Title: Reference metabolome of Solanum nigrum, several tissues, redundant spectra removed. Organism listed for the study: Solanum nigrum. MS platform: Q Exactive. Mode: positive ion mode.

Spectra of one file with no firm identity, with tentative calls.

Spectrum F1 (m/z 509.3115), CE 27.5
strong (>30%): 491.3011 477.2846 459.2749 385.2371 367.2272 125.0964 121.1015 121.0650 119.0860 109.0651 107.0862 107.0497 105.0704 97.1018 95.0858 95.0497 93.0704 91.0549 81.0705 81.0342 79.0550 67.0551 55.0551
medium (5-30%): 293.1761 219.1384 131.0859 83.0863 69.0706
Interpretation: Ion formula probably C28H45O8+. (p = 0.78).
Peak formulas, by exact mass: m/z 55.0551 C4H7+; m/z 67.0551 C5H7+; m/z 69.0706 C5H9+; m/z 79.0550 C6H7+; m/z 81.0342 C5H5O+; m/z 81.0705 C6H9+; m/z 83.0863 C6H11+; m/z 91.0549 C7H7+; m/z 93.0704 C7H9+; m/z 95.0497 C6H7O+; m/z 95.0858 C7H11+; m/z 97.1018 C7H13+; m/z 105.0704 C8H9+; m/z 107.0497 C7H7O+; m/z 107.0862 C8H11+; m/z 109.0651 C7H9O+; m/z 119.0860 C9H11+; m/z 121.0650 C8H9O+; m/z 121.1015 C9H13+; m/z 125.0964 C8H13O+; m/z 131.0859 C10H11+; m/z 219.1384 C14H19O2+; m/z 293.1761 C17H25O4+; m/z 459.2749 C27H39O6+ (CH6O2 lost); m/z 477.2846 C27H41O7+ (CH4O lost); m/z 491.3011 C28H43O7+ (H2O lost)

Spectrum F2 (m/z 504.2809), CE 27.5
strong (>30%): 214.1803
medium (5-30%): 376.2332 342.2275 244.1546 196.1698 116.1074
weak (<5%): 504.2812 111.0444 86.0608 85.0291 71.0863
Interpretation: Ion formula probably C24H42NO10+. (p = 0.75).
Peak formulas, by exact mass: m/z 71.0863 C5H11+; m/z 85.0291 C4H5O2+; m/z 86.0608 C4H8NO+; m/z 116.1074 C6H14NO+; m/z 196.1698 C12H22NO+; m/z 214.1803 C12H24NO2+; m/z 244.1546 C12H22NO4+; m/z 342.2275 C18H32NO5+; m/z 376.2332 C18H34NO7+; m/z 504.2812 precursor

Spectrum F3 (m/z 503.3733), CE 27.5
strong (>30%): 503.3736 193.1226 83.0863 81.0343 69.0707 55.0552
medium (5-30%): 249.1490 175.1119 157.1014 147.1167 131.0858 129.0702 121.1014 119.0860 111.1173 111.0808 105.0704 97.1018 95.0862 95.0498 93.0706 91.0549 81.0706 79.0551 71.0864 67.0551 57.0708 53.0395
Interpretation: Ion formula probably C31H51O5+. (p = 0.90).
Peak formulas, by exact mass: m/z 53.0395 C4H5+; m/z 55.0552 C4H7+; m/z 57.0708 C4H9+; m/z 67.0551 C5H7+; m/z 69.0707 C5H9+; m/z 71.0864 C5H11+; m/z 79.0551 C6H7+; m/z 81.0343 C5H5O+; m/z 81.0706 C6H9+; m/z 83.0863 C6H11+; m/z 91.0549 C7H7+; m/z 93.0706 C7H9+; m/z 95.0498 C6H7O+; m/z 95.0862 C7H11+; m/z 97.1018 C7H13+; m/z 105.0704 C8H9+; m/z 111.0808 C7H11O+; m/z 111.1173 C8H15+; m/z 119.0860 C9H11+; m/z 121.1014 C9H13+; m/z 129.0702 C10H9+; m/z 131.0858 C10H11+; m/z 147.1167 C11H15+; m/z 157.1014 C12H13+; m/z 175.1119 C12H15O+; m/z 193.1226 C12H17O2+; m/z 249.1490 C15H21O3+; m/z 503.3736 precursor

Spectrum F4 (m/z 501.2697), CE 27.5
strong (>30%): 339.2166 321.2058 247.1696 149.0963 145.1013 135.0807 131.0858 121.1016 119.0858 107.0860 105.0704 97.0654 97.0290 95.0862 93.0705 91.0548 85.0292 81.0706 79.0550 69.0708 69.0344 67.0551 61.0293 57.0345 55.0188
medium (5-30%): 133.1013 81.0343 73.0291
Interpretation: Likely formula C25H40O10 ([M+H]+, ion C25H41O10+). (p = 0.85).
Peak formulas, by exact mass: m/z 55.0188 C3H3O+; m/z 57.0345 C3H5O+; m/z 61.0293 C2H5O2+; m/z 67.0551 C5H7+; m/z 69.0344 C4H5O+; m/z 69.0708 C5H9+; m/z 73.0291 C3H5O2+; m/z 79.0550 C6H7+; m/z 81.0343 C5H5O+; m/z 81.0706 C6H9+; m/z 85.0292 C4H5O2+; m/z 91.0548 C7H7+; m/z 93.0705 C7H9+; m/z 95.0862 C7H11+; m/z 97.0290 C5H5O2+; m/z 97.0654 C6H9O+; m/z 105.0704 C8H9+; m/z 107.0860 C8H11+; m/z 119.0858 C9H11+; m/z 121.1016 C9H13+; m/z 131.0858 C10H11+; m/z 133.1013 C10H13+; m/z 135.0807 C9H11O+; m/z 145.1013 C11H13+; m/z 149.0963 C10H13O+; m/z 247.1696 C16H23O2+; m/z 321.2058 C19H29O4+; m/z 339.2166 C19H31O5+

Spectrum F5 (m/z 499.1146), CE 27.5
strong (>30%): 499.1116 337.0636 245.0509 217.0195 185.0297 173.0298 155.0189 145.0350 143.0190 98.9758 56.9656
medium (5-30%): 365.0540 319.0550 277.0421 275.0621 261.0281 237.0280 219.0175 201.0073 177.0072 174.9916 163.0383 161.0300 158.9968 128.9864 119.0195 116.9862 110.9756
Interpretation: Formula candidates: C22H24N2NaO8S+ (score 0.26, explains 81%). Losses from the precursor: C6H10O5 to 337.0636.

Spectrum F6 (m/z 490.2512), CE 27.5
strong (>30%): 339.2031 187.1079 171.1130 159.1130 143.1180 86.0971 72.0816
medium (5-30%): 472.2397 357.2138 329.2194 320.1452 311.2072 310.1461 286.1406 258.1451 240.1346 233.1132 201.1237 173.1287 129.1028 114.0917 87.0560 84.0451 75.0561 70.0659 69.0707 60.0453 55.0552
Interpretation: Ion formula probably C20H36N5O9+. (p = 0.81).
Peak formulas, by exact mass: m/z 55.0552 C4H7+; m/z 60.0453 C2H6NO+; m/z 69.0707 C5H9+; m/z 70.0659 C4H8N+; m/z 72.0816 C4H10N+; m/z 75.0561 C2H7N2O+; m/z 84.0451 C4H6NO+; m/z 86.0971 C5H12N+; m/z 87.0560 C3H7N2O+; m/z 114.0917 C6H12NO+; m/z 129.1028 C6H13N2O+; m/z 143.1180 C7H15N2O+; m/z 159.1130 C7H15N2O2+; m/z 171.1130 C8H15N2O2+; m/z 173.1287 C8H17N2O2+; m/z 187.1079 C8H15N2O3+; m/z 201.1237 C9H17N2O3+; m/z 233.1132 C9H17N2O5+; m/z 240.1346 C11H18N3O3+; m/z 258.1451 C11H20N3O4+; m/z 286.1406 C12H20N3O5+; m/z 311.2072 C14H31O7+; m/z 320.1452 C12H22N3O7+; m/z 329.2194 C15H29N4O4+

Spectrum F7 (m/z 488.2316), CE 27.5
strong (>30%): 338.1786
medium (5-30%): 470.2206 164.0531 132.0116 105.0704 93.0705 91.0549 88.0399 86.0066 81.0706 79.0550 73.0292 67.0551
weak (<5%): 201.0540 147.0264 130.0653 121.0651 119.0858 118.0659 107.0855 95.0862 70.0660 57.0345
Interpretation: Formula candidates: C23H38NO8S+ (score 0.87, explains 79%). Under C23H38NO8S+: main product ions: 470.2206 C23H36NO7S+, 338.1786 C18H28NO3S+, 164.0531 C9H10NS+, 147.0264 C9H7S+, 132.0116 C4H6NO2S+, 119.0858 C9H11+, 105.0704 C8H9+, 95.0862 C7H11+, 93.0705 C7H9+, 91.0549 C7H7+, 88.0399 C3H6NO2+, 86.0066 C3H4NS+, 81.0706 C6H9+, 79.0550 C6H7+, 73.0292 C3H5O2+, 67.0551 C5H7+, 57.0345 C3H5O+.

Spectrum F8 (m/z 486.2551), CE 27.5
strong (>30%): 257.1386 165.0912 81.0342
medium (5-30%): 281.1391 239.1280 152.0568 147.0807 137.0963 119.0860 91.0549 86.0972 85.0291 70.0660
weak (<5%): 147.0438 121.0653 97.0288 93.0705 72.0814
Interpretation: Ion formula probably C21H36N5O8+. This spectrum alone may not be enough to confirm it. (p = 0.56).
Peak formulas, by exact mass: m/z 70.0660 C4H8N+; m/z 81.0342 C5H5O+; m/z 85.0291 C4H5O2+; m/z 86.0972 C5H12N+; m/z 91.0549 C7H7+; m/z 93.0705 C7H9+; m/z 119.0860 C9H11+; m/z 121.0653 C8H9O+; m/z 137.0963 C9H13O+; m/z 147.0807 C10H11O+; m/z 152.0568 C5H6N5O+; m/z 165.0912 C10H13O2+; m/z 239.1280 C13H19O4+; m/z 257.1386 C13H21O5+; m/z 281.1391 C15H21O5+

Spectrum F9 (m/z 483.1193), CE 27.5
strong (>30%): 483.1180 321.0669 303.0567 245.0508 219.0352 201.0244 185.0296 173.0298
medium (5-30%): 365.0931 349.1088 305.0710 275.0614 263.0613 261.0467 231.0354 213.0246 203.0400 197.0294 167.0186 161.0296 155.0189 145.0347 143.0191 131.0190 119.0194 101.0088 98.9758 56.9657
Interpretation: Losses from the precursor: C6H10O5 to 321.0669, C6H12O6 to 303.0567.

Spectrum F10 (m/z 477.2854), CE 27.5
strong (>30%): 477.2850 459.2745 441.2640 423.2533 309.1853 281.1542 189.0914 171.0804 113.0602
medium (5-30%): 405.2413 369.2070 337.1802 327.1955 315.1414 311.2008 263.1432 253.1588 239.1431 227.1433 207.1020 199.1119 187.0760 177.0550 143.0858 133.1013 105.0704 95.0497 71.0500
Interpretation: Ion formula probably C27H41O7+. (p = 0.83).
Peak formulas, by exact mass: m/z 71.0500 C4H7O+; m/z 95.0497 C6H7O+; m/z 105.0704 C8H9+; m/z 113.0602 C6H9O2+; m/z 133.1013 C10H13+; m/z 143.0858 C11H11+; m/z 171.0804 C12H11O+; m/z 177.0550 C10H9O3+; m/z 187.0760 C12H11O2+; m/z 189.0914 C12H13O2+; m/z 199.1119 C14H15O+; m/z 207.1020 C12H15O3+; m/z 227.1433 C16H19O+; m/z 239.1431 C17H19O+; m/z 253.1588 C18H21O+; m/z 311.2008 C21H27O2+; m/z 327.1955 C21H27O3+; m/z 423.2533 C27H35O4+ (3 H2O lost); m/z 441.2640 C27H37O5+ (2 H2O lost); m/z 459.2745 C27H39O6+ (H2O lost); m/z 477.2850 precursor

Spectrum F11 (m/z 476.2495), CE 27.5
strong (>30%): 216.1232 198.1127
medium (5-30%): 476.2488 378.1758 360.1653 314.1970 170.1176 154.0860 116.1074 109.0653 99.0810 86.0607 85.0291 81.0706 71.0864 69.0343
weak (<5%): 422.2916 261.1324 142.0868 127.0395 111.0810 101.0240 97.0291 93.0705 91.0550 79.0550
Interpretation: Ion formula probably C22H38NO10+. (p = 0.81).
Peak formulas, by exact mass: m/z 69.0343 C4H5O+; m/z 71.0864 C5H11+; m/z 81.0706 C6H9+; m/z 85.0291 C4H5O2+; m/z 86.0607 C4H8NO+; m/z 97.0291 C5H5O2+; m/z 99.0810 C6H11O+; m/z 109.0653 C7H9O+; m/z 111.0810 C7H11O+; m/z 116.1074 C6H14NO+; m/z 127.0395 C6H7O3+; m/z 142.0868 C7H12NO2+; m/z 154.0860 C8H12NO2+; m/z 170.1176 C9H16NO2+; m/z 198.1127 C10H16NO3+; m/z 216.1232 C10H18NO4+; m/z 314.1970 C16H28NO5+; m/z 360.1653 C16H26NO8+; m/z 378.1758 C16H28NO9+ (C6H10O lost); m/z 476.2488 precursor

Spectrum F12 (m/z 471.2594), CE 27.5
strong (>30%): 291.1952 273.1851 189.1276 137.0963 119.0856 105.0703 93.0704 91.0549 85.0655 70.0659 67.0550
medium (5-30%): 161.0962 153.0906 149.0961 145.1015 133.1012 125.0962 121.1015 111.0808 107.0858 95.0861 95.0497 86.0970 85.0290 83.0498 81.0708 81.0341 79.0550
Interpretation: Small ions: 149.0961 C10H13O+, 145.1015 C11H13+, 137.0963 C9H13O+, 133.1012 C10H13+, 125.0962 C8H13O+, 121.1015 C9H13+, 119.0856 C9H11+, 111.0808 C7H11O+, 107.0858 C8H11+, 105.0703 C8H9+, 95.0861 C7H11+, 95.0497 C6H7O+, 93.0704 C7H9+, 91.0549 C7H7+, 86.0970 C5H12N+, 85.0655 C5H9O+, 85.0290 C4H5O2+, 83.0498 C5H7O+, 81.0341 C5H5O+, 79.0550 C6H7+, 70.0659 C4H8N+, 67.0550 C5H7+. Often a marker: 91.0549 (benzyl or tropylium), 86.0970 (leucine or isoleucine immonium), 70.0659 (proline immonium); isomers are possible.

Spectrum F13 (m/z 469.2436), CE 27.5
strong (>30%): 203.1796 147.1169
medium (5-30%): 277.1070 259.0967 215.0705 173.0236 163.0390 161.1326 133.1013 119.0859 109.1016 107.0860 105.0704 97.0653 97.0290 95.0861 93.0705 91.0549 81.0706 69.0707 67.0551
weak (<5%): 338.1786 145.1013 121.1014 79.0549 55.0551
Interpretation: Ion formula probably C24H37O9+. (p = 0.53).
Peak formulas, by exact mass: m/z 67.0551 C5H7+; m/z 69.0707 C5H9+; m/z 81.0706 C6H9+; m/z 91.0549 C7H7+; m/z 93.0705 C7H9+; m/z 95.0861 C7H11+; m/z 97.0290 C5H5O2+; m/z 97.0653 C6H9O+; m/z 105.0704 C8H9+; m/z 107.0860 C8H11+; m/z 109.1016 C8H13+; m/z 119.0859 C9H11+; m/z 121.1014 C9H13+; m/z 133.1013 C10H13+; m/z 147.1169 C11H15+; m/z 161.1326 C12H17+; m/z 163.0390 C9H7O3+; m/z 203.1796 C15H23+; m/z 215.0705 C13H11O3+; m/z 277.1070 C15H17O5+

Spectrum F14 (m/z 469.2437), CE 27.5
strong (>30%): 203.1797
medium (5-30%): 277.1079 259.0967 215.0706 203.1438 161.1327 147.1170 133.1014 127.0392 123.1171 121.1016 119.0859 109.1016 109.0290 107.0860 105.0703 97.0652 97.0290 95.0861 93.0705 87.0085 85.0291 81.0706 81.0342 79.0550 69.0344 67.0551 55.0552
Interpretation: Ion formula probably C24H37O9+. (p = 0.63).
Peak formulas, by exact mass: m/z 55.0552 C4H7+; m/z 67.0551 C5H7+; m/z 69.0344 C4H5O+; m/z 79.0550 C6H7+; m/z 81.0342 C5H5O+; m/z 81.0706 C6H9+; m/z 85.0291 C4H5O2+; m/z 87.0085 C3H3O3+; m/z 93.0705 C7H9+; m/z 95.0861 C7H11+; m/z 97.0290 C5H5O2+; m/z 97.0652 C6H9O+; m/z 105.0703 C8H9+; m/z 107.0860 C8H11+; m/z 109.0290 C6H5O2+; m/z 109.1016 C8H13+; m/z 119.0859 C9H11+; m/z 121.1016 C9H13+; m/z 123.1171 C9H15+; m/z 127.0392 C6H7O3+; m/z 133.1014 C10H13+; m/z 147.1170 C11H15+; m/z 161.1327 C12H17+; m/z 203.1438 C14H19O+; m/z 203.1797 C15H23+; m/z 215.0706 C13H11O3+; m/z 277.1079 C15H17O5+

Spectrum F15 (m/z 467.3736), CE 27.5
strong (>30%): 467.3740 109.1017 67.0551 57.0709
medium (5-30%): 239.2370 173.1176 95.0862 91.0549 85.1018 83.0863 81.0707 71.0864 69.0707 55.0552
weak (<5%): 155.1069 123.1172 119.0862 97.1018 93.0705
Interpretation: Ion formula probably C28H51O5+. (p = 0.81).
Peak formulas, by exact mass: m/z 55.0552 C4H7+; m/z 57.0709 C4H9+; m/z 67.0551 C5H7+; m/z 69.0707 C5H9+; m/z 71.0864 C5H11+; m/z 81.0707 C6H9+; m/z 83.0863 C6H11+; m/z 85.1018 C6H13+; m/z 91.0549 C7H7+; m/z 95.0862 C7H11+; m/z 97.1018 C7H13+; m/z 109.1017 C8H13+; m/z 119.0862 C9H11+; m/z 123.1172 C9H15+; m/z 155.1069 C9H15O2+; m/z 173.1176 C9H17O3+; m/z 239.2370 C16H31O+; m/z 467.3740 precursor

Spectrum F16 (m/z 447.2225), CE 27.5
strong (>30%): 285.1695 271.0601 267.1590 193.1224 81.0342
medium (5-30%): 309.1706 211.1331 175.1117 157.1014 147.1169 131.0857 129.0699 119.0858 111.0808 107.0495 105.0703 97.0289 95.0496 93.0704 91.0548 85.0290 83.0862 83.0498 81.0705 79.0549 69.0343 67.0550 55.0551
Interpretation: Ion formula C21H35O10+; adduct and structure open. (p = 0.99).
Peak formulas, by exact mass: m/z 55.0551 C4H7+; m/z 67.0550 C5H7+; m/z 69.0343 C4H5O+; m/z 79.0549 C6H7+; m/z 81.0342 C5H5O+; m/z 81.0705 C6H9+; m/z 83.0498 C5H7O+; m/z 83.0862 C6H11+; m/z 85.0290 C4H5O2+; m/z 91.0548 C7H7+; m/z 93.0704 C7H9+; m/z 95.0496 C6H7O+; m/z 97.0289 C5H5O2+; m/z 105.0703 C8H9+; m/z 107.0495 C7H7O+; m/z 111.0808 C7H11O+; m/z 119.0858 C9H11+; m/z 129.0699 C10H9+; m/z 131.0857 C10H11+; m/z 147.1169 C11H15+; m/z 157.1014 C12H13+; m/z 175.1117 C12H15O+; m/z 193.1224 C12H17O2+; m/z 211.1331 C12H19O3+; m/z 267.1590 C15H23O4+; m/z 285.1695 C15H25O5+; m/z 309.1706 C17H25O5+

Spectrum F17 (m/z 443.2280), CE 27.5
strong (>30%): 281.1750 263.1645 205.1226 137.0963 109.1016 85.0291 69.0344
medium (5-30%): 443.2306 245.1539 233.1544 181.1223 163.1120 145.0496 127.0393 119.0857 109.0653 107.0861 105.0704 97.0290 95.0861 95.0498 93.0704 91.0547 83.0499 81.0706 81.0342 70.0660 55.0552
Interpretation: Losses from the precursor: C6H10O5 to 281.1750, C6H12O6 to 263.1645. Small ions: 163.1120 C11H15O+, 137.0963 C9H13O+, 127.0393 C6H7O3+, 119.0857 C9H11+, 109.1016 C8H13+, 109.0653 C7H9O+, 107.0861 C8H11+, 105.0704 C8H9+, 97.0290 C5H5O2+, 95.0861 C7H11+, 95.0498 C6H7O+, 93.0704 C7H9+, 91.0547 C7H7+, 85.0291 C4H5O2+, 81.0706 C6H9+, 81.0342 C5H5O+.

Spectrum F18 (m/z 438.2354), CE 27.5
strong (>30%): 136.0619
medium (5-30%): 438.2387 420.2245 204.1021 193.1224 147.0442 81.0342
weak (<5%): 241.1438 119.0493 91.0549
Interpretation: Likely formula C20H31N5O6 ([M+H]+, ion C20H32N5O6+). (p = 0.81).
Peak formulas, by exact mass: m/z 81.0342 C5H5O+; m/z 119.0493 C8H7O+; m/z 136.0619 C5H6N5+; m/z 147.0442 C9H7O2+; m/z 193.1224 C12H17O2+; m/z 204.1021 C12H14NO2+; m/z 420.2245 C20H30N5O5+ (H2O lost); m/z 438.2387 precursor

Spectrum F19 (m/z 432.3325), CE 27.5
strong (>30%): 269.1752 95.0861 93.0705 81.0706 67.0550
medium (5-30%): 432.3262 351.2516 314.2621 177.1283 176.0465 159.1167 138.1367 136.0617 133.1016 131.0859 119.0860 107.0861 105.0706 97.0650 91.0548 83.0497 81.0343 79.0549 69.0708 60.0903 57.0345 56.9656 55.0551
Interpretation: Formula candidates: C23H46NO6+ (score 0.45, explains 60%). Small ions: 136.0617 C5H6N5+, 133.1016 C10H13+, 131.0859 C10H11+, 119.0860 C9H11+, 107.0861 C8H11+, 105.0706 C8H9+, 97.0650 C6H9O+, 95.0861 C7H11+, 93.0705 C7H9+, 91.0548 C7H7+, 83.0497 C5H7O+, 81.0706 C6H9+, 79.0549 C6H7+, 67.0550 C5H7+. Often a marker: 91.0548 (benzyl or tropylium); isomers are possible.
